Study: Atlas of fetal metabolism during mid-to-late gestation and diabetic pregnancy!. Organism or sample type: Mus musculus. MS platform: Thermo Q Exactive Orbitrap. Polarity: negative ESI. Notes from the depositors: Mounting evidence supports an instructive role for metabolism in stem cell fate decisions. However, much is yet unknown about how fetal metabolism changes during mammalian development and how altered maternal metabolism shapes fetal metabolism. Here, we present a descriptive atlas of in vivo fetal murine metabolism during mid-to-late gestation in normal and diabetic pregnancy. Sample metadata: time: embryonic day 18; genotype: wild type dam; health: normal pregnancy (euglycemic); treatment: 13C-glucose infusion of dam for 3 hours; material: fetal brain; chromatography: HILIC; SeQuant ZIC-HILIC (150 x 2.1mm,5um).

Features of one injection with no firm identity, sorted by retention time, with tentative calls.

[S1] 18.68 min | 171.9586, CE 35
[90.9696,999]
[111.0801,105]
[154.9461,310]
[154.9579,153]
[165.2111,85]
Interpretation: Reads as inorganic or metal-containing ion. Estimated probability 0.80.

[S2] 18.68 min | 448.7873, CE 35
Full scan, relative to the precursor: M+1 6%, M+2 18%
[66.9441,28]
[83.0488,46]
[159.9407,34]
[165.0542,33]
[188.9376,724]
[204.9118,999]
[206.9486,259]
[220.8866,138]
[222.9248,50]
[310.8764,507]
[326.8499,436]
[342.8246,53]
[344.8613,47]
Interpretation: Reads as inorganic or metal-containing ion. Estimated probability 0.80.

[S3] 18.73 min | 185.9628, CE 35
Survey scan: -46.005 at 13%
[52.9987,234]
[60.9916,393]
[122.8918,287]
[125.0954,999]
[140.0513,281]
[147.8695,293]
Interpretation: Reads as inorganic or metal-containing ion. This scan alone may not settle the call. Estimated probability 0.77.

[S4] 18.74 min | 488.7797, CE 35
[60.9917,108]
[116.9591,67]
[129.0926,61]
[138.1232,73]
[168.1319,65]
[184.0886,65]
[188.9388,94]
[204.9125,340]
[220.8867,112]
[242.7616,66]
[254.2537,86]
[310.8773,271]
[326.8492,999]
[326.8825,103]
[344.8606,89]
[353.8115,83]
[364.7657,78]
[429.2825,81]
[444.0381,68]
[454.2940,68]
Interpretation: Reads as inorganic or metal-containing ion. Estimated probability 0.80. The spectrum may be mixed.

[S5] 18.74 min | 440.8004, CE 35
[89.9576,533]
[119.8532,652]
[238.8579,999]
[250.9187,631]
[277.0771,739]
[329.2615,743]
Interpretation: Reads as inorganic or metal-containing ion. Estimated probability 0.65.

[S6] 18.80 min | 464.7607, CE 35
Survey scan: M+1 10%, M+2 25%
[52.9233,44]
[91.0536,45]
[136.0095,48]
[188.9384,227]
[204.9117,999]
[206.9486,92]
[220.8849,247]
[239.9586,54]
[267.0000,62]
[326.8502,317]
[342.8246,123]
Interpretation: Reads as inorganic or metal-containing ion. Estimated probability 0.80.

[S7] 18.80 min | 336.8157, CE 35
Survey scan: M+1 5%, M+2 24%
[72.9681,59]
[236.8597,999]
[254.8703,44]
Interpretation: Reads as inorganic or metal-containing ion. Estimated probability 0.80.

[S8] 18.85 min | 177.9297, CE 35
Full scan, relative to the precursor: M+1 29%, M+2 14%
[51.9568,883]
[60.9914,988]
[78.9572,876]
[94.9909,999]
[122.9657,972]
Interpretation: Reads as inorganic or metal-containing ion. This scan alone may not settle the call. Estimated probability 0.78.

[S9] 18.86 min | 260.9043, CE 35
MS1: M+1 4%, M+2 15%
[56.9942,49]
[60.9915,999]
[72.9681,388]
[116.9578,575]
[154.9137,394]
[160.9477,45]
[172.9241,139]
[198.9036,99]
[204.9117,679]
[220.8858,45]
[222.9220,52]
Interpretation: Reads as inorganic or metal-containing ion. Estimated probability 0.80.

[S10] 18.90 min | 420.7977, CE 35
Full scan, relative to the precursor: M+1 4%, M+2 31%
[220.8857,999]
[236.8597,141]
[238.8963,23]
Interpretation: Reads as inorganic or metal-containing ion. Estimated probability 0.80.

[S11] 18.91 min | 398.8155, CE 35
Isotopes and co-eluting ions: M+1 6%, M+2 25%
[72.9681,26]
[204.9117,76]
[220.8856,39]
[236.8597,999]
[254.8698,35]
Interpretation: Reads as inorganic or metal-containing ion. Estimated probability 0.80.

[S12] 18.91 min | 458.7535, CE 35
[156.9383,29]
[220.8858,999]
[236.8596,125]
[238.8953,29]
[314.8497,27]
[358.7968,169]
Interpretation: Reads as inorganic or metal-containing ion. Estimated probability 0.80.

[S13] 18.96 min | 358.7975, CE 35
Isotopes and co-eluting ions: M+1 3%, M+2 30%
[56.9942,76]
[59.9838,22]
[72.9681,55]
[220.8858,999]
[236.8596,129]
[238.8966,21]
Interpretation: Reads as inorganic or metal-containing ion. Estimated probability 0.80.

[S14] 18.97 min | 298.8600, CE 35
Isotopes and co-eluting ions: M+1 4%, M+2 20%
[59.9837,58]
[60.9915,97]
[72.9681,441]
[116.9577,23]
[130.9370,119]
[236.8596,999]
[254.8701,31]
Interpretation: Reads as inorganic or metal-containing ion. Estimated probability 0.80.

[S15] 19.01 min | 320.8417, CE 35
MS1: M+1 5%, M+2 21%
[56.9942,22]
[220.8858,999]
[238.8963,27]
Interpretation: Reads as inorganic or metal-containing ion. Estimated probability 0.80.

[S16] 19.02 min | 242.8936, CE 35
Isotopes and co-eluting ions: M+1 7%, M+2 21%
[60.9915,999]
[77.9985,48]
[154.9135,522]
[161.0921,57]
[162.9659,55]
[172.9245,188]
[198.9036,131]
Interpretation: Losses from the precursor: CO2 to 198.9036.

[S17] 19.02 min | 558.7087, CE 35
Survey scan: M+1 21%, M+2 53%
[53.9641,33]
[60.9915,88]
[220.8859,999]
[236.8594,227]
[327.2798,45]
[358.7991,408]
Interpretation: Reads as inorganic or metal-containing ion. Estimated probability 0.80.

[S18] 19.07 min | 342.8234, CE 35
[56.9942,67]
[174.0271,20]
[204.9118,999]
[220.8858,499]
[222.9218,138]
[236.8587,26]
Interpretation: Reads as inorganic or metal-containing ion. Estimated probability 0.80.

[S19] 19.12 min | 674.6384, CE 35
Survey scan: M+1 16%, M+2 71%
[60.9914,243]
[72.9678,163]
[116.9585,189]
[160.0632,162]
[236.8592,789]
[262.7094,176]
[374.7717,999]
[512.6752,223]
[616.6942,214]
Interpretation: Reads as inorganic or metal-containing ion. Estimated probability 0.80.
